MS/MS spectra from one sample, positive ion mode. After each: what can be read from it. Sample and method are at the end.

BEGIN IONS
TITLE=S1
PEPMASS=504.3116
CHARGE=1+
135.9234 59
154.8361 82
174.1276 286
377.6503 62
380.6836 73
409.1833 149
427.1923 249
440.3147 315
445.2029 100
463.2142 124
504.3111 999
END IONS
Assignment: Ion formula probably C27H47NNaO4S+. This ion alone may not settle the call. Eluted at 5.0 min.

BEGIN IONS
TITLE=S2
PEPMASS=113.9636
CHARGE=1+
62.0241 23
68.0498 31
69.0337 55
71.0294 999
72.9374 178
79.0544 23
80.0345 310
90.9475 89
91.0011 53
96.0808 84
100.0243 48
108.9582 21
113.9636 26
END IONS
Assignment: Probably not a sample metabolite as such: iron adduct ion, FeC2H4NO+. This scan alone may not settle the call. Confidence 0.95. Eluted at 5.0 min.

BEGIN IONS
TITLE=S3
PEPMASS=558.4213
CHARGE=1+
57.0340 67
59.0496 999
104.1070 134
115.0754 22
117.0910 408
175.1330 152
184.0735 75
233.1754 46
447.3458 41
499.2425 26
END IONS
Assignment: Likely PPG (9), CC(O)COC(C)COC(C)COC(C)COC(C)COC(C)COC(C)COC(C)COC(C)CO (C27H56O10, [M+NH4]+). Class: Organooxygen compounds. Confidence 0.76. Eluted at 5.0 min.
Structure candidates for C27H56O10 [M+NH4]+, most likely first: 0.76 PPG (9), CC(O)COC(C)COC(C)COC(C)COC(C)COC(C)COC(C)COC(C)COC(C)CO | 0.24 not listed
Fragment ions: 233.1754 C12H25O4+ | 175.1330 C9H19O3+ | 117.0910 C6H13O2+ | 59.0496 C3H7O+ | 57.0340 C3H5O+

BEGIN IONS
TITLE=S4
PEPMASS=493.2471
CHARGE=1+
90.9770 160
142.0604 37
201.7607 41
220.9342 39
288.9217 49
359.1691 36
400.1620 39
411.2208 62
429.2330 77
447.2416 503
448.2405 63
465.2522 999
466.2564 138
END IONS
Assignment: Precursor loses CO to 465.2522, CH2O2 to 447.2416. Tentative formulas, best first: C24H37N4O5S+, score 0.20. Eluted at 5.0 min.

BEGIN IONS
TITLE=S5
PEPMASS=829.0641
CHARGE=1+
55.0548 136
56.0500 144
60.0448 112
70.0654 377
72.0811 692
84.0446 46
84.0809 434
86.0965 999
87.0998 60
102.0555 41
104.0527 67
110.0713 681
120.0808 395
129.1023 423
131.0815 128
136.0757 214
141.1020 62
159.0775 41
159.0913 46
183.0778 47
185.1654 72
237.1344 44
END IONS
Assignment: Fragments with one fitting formula: 136.0757 C8H10NO+, 131.0815 C5H11N2O2+, 129.1023 C6H13N2O+, 120.0808 C8H10N+, 110.0713 C5H8N3+, 86.0965 C5H12N+, 84.0809 C5H10N+, 72.0811 C4H10N+, 70.0654 C4H8N+, 60.0448 C2H6NO+, 56.0500 C3H6N+, 55.0548 C4H7+. Eluted at 5.0 min.

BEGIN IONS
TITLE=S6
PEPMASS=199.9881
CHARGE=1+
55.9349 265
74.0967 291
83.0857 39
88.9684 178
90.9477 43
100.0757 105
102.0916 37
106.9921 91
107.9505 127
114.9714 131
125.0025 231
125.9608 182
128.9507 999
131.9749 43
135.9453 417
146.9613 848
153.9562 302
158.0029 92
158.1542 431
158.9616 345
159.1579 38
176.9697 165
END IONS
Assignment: Likely inorganic or metal-containing ion. Confidence 0.80. Eluted at 5.0 min.

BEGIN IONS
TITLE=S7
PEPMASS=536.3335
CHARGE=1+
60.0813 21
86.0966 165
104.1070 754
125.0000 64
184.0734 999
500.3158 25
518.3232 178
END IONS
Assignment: A weak lead: LPC 18:2;O, C26H50NO8P, [M+H]+. Confidence 0.95. Eluted at 5.0 min.
Fragment ions: 518.3232 C26H49NO7P+ (H2O lost) | 184.0734 C5H15NO4P+ | 125.0000 C2H6O4P+ | 104.1070 C5H14NO+ | 86.0966 C5H12N+

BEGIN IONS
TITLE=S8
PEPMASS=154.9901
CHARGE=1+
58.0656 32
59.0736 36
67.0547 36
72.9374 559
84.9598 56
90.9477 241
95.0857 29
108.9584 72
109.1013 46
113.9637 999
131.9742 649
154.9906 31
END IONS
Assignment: Likely inorganic or metal-containing ion. Confidence 0.80. Eluted at 5.0 min.

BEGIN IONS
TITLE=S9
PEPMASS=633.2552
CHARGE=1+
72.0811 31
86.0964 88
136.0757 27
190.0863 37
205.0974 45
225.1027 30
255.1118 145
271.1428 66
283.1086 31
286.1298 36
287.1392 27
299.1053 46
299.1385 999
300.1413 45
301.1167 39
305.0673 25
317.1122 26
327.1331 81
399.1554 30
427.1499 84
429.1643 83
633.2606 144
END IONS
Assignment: Ion formula probably C33H37N4O9+. This spectrum alone may not be enough to confirm it. Confidence 0.59. Eluted at 5.0 min.
Fragment ions: 633.2606 C33H37N4O9+ (precursor) | 429.1643 C22H25N2O7+ | 427.1499 C22H23N2O7+ | 327.1331 C18H19N2O4+ | 299.1385 C17H19N2O3+ | 255.1118 C15H15N2O2+ | 205.0974 C11H13N2O2+ | 86.0964 C5H12N+

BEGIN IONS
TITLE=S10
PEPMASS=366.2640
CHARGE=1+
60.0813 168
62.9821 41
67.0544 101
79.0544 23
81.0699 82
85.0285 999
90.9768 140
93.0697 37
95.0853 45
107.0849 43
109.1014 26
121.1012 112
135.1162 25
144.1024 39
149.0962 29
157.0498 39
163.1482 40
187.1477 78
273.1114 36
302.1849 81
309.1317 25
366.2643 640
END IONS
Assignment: A weak lead: CAR 14:3, C21H35NO4, [M+H]+. Confidence 0.67. Eluted at 5.0 min.
Fragment ions: 366.2643 C21H36NO4+ (precursor) | 187.1477 C14H19+ (C7H17NO4 lost) | 163.1482 C12H19+ | 121.1012 C9H13+ | 107.0849 C8H11+ | 95.0853 C7H11+ | 85.0285 C4H5O2+ | 81.0699 C6H9+ | 67.0544 C5H7+ | 60.0813 C3H10N+

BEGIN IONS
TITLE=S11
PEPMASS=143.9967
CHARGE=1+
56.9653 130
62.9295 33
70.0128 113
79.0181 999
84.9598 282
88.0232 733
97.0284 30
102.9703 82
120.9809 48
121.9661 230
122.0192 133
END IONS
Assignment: Likely inorganic or metal-containing ion. This scan alone may not settle the call. Confidence 0.78. Eluted at 5.1 min.

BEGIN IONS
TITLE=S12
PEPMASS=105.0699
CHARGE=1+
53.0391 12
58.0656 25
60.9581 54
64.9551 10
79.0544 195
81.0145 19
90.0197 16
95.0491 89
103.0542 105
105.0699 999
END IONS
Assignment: The ion is C8H9+. This scan alone may not settle the call. Eluted at 5.1 min.

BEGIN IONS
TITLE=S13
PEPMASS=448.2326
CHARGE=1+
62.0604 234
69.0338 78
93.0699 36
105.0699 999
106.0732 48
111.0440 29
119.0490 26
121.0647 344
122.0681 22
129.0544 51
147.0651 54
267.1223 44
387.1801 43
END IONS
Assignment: Tentative formulas, best first: C24H34NO7+, score 0.87. Under C24H34NO7+: assigned ions: 387.1801 C22H27O6+, 267.1223 C14H19O5+, 147.0651 C6H11O4+, 129.0544 C6H9O3+, 121.0647 C8H9O+, 105.0699 C8H9+, 69.0338 C4H5O+. Eluted at 5.1 min.

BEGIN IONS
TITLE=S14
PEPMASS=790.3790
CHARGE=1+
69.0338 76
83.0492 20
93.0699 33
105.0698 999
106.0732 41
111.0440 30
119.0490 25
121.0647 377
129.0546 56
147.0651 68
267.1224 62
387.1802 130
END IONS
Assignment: Ion formula probably C44H56NO12+. This ion alone may not settle the call. Confidence 0.65. Eluted at 5.1 min.
Fragment ions: 387.1802 C22H27O6+ | 267.1224 C14H19O5+ | 147.0651 C6H11O4+ | 129.0546 C6H9O3+ | 121.0647 C8H9O+ | 105.0698 C8H9+ | 69.0338 C4H5O+

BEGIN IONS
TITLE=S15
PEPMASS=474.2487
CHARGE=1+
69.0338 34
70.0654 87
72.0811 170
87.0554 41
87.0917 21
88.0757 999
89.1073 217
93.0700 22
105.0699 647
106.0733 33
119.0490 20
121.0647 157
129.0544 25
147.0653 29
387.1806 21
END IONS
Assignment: Fragments with one fitting formula: 121.0647 C8H9O+, 105.0699 C8H9+, 89.1073 C4H13N2+, 88.0757 C4H10NO+, 72.0811 C4H10N+, 70.0654 C4H8N+. Eluted at 5.1 min.

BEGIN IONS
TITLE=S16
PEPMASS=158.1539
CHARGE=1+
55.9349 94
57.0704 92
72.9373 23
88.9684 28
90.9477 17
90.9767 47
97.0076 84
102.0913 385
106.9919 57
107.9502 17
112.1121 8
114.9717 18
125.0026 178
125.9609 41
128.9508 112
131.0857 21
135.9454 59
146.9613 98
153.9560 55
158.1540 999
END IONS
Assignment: Ion C9H20NO+, likely [M+H]+ of C9H19NO; structure open. Eluted at 5.1 min.

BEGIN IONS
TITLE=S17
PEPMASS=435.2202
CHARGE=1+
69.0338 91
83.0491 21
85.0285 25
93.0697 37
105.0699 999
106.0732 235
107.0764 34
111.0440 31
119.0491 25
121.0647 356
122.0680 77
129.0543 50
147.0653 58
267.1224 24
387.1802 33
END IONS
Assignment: Fragments with one fitting formula: 147.0653 C6H11O4+, 121.0647 C8H9O+, 105.0699 C8H9+, 69.0338 C4H5O+. Eluted at 5.1 min.

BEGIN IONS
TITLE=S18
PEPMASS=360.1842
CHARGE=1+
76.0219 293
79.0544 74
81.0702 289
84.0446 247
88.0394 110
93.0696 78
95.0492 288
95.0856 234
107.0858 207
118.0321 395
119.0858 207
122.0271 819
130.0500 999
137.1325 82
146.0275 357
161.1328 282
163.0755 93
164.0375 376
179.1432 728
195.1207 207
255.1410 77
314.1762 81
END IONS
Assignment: Ion C17H30NO5S+, likely [M+H]+ of C17H29NO5S; structure open. Class: Carboxylic acids and derivatives. Confidence 0.81. Eluted at 5.1 min.
Structure candidates for C17H29NO5S [M+H]+, most likely first: 0.10 CCCCCCCC=CC(CC(=O)O)SCC(NC(C)=O)C(=O)O (in silico) | 0.03 CCCCCCCCC1OC(=O)CC1SCC(NC(C)=O)C(=O)O (in silico) | 0.87 not listed
Fragment ions: 255.1410 C14H23O2S+ (C3H7NO3 lost) | 195.1207 C12H19S+ (C5H11NO5 lost) | 179.1432 C12H19O+ (C5H11NO4S lost) | 164.0375 C5H10NO3S+ (C12H20O2 lost) | 163.0755 C10H11O2+ (C7H19NO3S lost) | 161.1328 C12H17+ (C5H13NO5S lost) | 146.0275 C5H8NO2S+ | 137.1325 C10H17+ | 130.0500 C5H8NO3+ | 122.0271 C3H8NO2S+ | 119.0858 C9H11+ | 118.0321 C4H8NOS+ | 107.0858 C8H11+ | 95.0856 C7H11+ | 95.0492 C6H7O+ | 93.0696 C7H9+ | 88.0394 C3H6NO2+ | 84.0446 C4H6NO+ | 81.0702 C6H9+ | 79.0544 C6H7+ | 76.0219 C2H6NS+

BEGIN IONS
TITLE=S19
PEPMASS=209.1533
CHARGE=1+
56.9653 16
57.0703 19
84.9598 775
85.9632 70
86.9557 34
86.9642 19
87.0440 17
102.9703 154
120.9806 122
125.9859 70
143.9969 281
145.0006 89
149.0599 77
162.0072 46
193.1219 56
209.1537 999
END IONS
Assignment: Ion formula probably C13H21O2+. This spectrum alone may not be enough to confirm it. Much of the strong signal is not assigned to this ion. Eluted at 5.1 min.

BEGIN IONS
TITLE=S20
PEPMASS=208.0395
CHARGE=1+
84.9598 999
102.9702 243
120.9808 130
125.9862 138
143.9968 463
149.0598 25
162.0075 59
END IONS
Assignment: Probably not a sample metabolite as such: calcium adduct ion, CaC7H10N3O2+. Confidence 0.80. Eluted at 5.2 min.

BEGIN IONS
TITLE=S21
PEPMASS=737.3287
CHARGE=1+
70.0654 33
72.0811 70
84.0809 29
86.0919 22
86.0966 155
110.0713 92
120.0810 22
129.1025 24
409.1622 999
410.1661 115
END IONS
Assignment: Fragments with one fitting formula: 110.0713 C5H8N3+, 86.0966 C5H12N+, 72.0811 C4H10N+. Eluted at 5.2 min.

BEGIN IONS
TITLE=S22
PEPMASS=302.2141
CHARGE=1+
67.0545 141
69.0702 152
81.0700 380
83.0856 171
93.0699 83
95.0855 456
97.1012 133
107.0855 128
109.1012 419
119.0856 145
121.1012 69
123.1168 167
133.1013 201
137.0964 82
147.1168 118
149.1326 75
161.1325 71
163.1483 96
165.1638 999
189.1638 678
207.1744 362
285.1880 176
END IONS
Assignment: Ion formula probably C16H32NO2S+. Confidence 0.81. Eluted at 5.2 min.
Fragment ions: 285.1880 C16H29O2S+ (NH3 lost) | 207.1744 C14H23O+ (C2H9NOS lost) | 189.1638 C14H21+ (C2H11NO2S lost) | 165.1638 C12H21+ (C4H11NO2S lost) | 163.1483 C12H19+ (C4H13NO2S lost) | 161.1325 C12H17+ (C4H15NO2S lost) | 149.1326 C11H17+ (C5H15NO2S lost) | 147.1168 C11H15+ (C5H17NO2S lost) | 137.0964 C9H13O+ (C7H19NOS lost) | 133.1013 C10H13+ (C6H19NO2S lost) | 123.1168 C9H15+ (C7H17NO2S lost) | 121.1012 C9H13+ (C7H19NO2S lost) | 119.0856 C9H11+ (C7H21NO2S lost) | 109.1012 C8H13+ (C8H19NO2S lost) | 107.0855 C8H11+ (C8H21NO2S lost) | 97.1012 C7H13+ | 95.0855 C7H11+ | 93.0699 C7H9+ | 83.0856 C6H11+ | 81.0700 C6H9+ | 69.0702 C5H9+ | 67.0545 C5H7+
